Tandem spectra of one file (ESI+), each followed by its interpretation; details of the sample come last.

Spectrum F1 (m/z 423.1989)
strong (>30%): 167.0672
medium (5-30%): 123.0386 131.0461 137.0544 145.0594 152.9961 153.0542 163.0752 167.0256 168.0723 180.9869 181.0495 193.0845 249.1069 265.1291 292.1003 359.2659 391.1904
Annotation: The ion is C22H31O8+. A better scan would help confirm this. Some main peaks are unassigned, so the spectrum may be mixed. It comes off at 224 s.

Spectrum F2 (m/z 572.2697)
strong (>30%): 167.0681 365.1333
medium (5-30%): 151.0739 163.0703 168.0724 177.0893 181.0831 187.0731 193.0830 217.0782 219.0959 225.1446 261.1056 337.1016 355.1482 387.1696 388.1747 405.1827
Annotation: Tentative composition C27H42NO12+. A better scan would help confirm this. Some main peaks are unassigned, so the spectrum may be mixed. It comes off at 227 s.

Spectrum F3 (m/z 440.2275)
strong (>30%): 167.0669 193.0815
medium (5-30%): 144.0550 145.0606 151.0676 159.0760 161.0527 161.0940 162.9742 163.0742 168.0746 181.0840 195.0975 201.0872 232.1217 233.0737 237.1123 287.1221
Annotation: Tentative composition C22H34NO8+. Another ion of the same compound would help confirm this. Some main peaks are unassigned, so the spectrum may be mixed. It comes off at 233 s.

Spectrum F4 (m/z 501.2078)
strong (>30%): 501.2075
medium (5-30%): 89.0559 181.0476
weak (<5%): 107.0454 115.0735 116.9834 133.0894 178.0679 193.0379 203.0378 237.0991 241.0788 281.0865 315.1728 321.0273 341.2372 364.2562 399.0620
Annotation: Tentative composition C25H34NaO9+. A better scan would help confirm this. It comes off at 238 s.

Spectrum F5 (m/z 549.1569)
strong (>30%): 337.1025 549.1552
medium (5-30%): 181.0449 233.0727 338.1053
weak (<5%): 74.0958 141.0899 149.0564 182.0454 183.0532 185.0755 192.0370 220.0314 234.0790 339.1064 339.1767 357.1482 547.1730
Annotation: Tentatively COc1cc(C(=O)OCC2OC(Oc3cc(OC)c(OC)c(OC)c3)C(O)C(O)C2O)cc(OC)c1O or a related isomer (C24H30O13, [M+Na]+). Another ion of the same compound would help confirm this. It comes off at 239 s.
Peaks:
549.1552 C24H30NaO13+ (precursor)
337.1025 C18H18NaO5+

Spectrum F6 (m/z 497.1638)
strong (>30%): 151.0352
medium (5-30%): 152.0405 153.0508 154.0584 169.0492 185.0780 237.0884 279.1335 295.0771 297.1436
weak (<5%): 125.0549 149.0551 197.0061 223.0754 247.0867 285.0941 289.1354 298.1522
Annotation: The ion is C23H29O12+. A better scan would help confirm this. Some main peaks are unassigned, so the spectrum may be mixed. It comes off at 245 s.

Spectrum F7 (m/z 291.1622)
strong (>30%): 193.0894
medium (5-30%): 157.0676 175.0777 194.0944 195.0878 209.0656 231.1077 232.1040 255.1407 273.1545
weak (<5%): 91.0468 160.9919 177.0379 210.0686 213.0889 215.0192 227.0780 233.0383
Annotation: Tentative formulas, best first: C14H27O4S+ (score 0.29, explains 34%). It comes off at 252 s.

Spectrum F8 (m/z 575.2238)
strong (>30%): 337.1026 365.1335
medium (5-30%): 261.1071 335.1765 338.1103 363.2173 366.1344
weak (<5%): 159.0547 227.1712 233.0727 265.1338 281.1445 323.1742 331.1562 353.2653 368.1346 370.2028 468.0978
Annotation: C31H36NaO9+; most likely C31H36O9 as [M+Na]+. No structure assigned. A better scan would help confirm this. It comes off at 269 s.
Peaks:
365.1335 C20H22NaO5+
363.2173 C21H31O5+
338.1103 C18H19NaO5+•
337.1026 C18H18NaO5+

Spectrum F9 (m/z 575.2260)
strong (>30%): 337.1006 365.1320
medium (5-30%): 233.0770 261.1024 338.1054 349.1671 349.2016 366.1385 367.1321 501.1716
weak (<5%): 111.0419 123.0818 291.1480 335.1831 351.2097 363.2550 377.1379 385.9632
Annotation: Tentative composition C31H36NaO9+. A better scan would help confirm this. Some main peaks are unassigned, so the spectrum may be mixed. It comes off at 271 s.

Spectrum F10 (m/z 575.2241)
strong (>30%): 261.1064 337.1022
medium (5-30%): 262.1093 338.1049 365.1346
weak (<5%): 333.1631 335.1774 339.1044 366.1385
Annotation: Tentative composition C31H36NaO9+. It comes off at 282 s.
Peaks:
365.1346 C20H22NaO5+
337.1022 C18H18NaO5+

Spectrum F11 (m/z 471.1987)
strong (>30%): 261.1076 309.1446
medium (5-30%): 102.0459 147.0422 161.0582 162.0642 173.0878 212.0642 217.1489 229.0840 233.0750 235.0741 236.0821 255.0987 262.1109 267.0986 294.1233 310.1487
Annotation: Tentative composition C24H32NaO8+. A better scan would help confirm this. It comes off at 284 s.
Peaks:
309.1446 C18H22NaO3+ (C6H10O5 lost)
267.0986 C15H16NaO3+
261.1076 C13H18NaO4+
255.0987 C14H16NaO3+
235.0741 C16H11O2+

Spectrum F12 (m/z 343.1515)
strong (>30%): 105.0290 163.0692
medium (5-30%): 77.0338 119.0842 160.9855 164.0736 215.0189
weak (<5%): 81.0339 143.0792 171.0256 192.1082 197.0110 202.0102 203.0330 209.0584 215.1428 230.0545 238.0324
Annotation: The ion is C20H23O5+. A better scan would help confirm this. Some main peaks are unassigned, so the spectrum may be mixed. It comes off at 287 s.

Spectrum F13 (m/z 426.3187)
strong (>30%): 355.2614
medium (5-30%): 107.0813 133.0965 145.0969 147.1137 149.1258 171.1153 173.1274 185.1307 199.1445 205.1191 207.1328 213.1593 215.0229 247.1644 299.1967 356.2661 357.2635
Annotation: [M+NH4]+ of C24H40O5; probably cholic acid, CC(CCC(=O)O)C1CCC2C3C(O)CC4CC(O)CCC4(C)C3CC(O)C12C or a near isomer. Some main peaks are unassigned, so the spectrum may be mixed. It comes off at 290 s.

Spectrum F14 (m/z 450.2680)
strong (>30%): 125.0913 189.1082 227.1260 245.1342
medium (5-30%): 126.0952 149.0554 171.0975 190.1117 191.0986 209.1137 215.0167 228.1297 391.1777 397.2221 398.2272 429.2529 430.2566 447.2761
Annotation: Tentative composition C21H40NO9+. A better scan would help confirm this. Some main peaks are unassigned, so the spectrum may be mixed. It comes off at 308 s.

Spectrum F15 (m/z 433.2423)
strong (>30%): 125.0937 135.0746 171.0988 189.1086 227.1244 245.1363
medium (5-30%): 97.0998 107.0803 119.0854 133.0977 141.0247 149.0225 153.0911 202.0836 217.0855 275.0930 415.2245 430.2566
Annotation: Small ions: 153.0911 C9H13O2+, 119.0854 C9H11+. It comes off at 308 s.

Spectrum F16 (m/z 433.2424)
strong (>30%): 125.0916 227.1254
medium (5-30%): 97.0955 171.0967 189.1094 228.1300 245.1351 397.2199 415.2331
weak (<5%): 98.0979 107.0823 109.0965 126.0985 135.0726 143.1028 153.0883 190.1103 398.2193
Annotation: Tentative composition C21H37O9+. A better scan would help confirm this. Some main peaks are unassigned, so the spectrum may be mixed. It comes off at 311 s.

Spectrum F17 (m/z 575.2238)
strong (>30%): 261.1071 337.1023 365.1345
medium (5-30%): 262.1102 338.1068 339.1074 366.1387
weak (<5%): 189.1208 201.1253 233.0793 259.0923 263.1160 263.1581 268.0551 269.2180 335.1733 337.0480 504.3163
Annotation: C31H36NaO9+; most likely C31H36O9 as [M+Na]+. No structure assigned. It comes off at 314 s.
Peaks:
365.1345 C20H22NaO5+
337.1023 C18H18NaO5+
233.0793 C13H13O4+

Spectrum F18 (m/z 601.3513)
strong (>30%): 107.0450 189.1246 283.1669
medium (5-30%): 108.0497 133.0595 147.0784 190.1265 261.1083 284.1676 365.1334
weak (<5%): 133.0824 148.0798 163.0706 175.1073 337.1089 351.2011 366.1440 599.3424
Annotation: Tentative composition C38H49O6+. A better scan would help confirm this. Some main peaks are unassigned, so the spectrum may be mixed. It comes off at 315 s.

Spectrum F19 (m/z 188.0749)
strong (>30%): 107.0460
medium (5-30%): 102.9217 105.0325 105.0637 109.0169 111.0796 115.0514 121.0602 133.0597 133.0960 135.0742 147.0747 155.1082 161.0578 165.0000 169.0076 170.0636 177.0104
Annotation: Small ions: 133.0960 C5H13N2O2+. It comes off at 315 s.

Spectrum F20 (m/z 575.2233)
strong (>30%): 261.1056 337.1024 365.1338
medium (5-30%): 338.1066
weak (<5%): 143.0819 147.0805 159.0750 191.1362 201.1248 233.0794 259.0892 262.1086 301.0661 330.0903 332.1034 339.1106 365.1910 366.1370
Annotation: C31H36NaO9+; most likely C31H36O9 as [M+Na]+. No structure assigned. It comes off at 316 s.
Peaks:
365.1338 C20H22NaO5+
337.1024 C18H18NaO5+
201.1248 C12H18NaO+

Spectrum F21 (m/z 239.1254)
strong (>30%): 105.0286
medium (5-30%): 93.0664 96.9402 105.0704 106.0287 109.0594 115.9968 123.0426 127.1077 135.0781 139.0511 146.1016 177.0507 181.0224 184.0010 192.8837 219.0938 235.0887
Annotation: No annotation. It comes off at 319 s.

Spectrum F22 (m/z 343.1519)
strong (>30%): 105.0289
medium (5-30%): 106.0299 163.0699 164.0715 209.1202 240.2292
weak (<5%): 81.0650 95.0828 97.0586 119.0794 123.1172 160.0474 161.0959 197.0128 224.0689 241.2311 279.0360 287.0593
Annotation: Tentative composition C20H23O5+. Some main peaks are unassigned, so the spectrum may be mixed. It comes off at 325 s.

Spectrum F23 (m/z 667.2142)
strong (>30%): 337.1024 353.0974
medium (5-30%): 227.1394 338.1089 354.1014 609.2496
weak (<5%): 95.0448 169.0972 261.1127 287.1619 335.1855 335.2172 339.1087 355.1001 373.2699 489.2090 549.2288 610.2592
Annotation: Tentative formulas, best first: C24H40N2NaO18+ (score 0.13, explains 91%). It comes off at 331 s.

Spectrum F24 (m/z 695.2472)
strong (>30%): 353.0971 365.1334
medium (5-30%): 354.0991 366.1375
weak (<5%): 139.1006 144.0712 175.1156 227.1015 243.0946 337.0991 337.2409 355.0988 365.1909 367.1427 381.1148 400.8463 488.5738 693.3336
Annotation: Tentative formulas, best first: C28H43N2O18+ (score 0.20, explains 75%). It comes off at 336 s.

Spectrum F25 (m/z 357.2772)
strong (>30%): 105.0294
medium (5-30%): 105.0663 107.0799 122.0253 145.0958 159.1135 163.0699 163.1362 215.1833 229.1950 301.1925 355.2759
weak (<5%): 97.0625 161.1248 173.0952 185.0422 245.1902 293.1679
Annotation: Tentative composition C24H37O2+. Some main peaks are unassigned, so the spectrum may be mixed. It comes off at 339 s.

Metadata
Organism: Homo sapiens
Acquired on: maXis
Study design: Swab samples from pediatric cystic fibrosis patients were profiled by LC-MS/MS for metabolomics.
Method: maXis LC-MS/MS
Clinical group: pediatric cystic fibrosis
Project: Pediatric CF samples
Keywords: Cystic fibrosis, pediatric
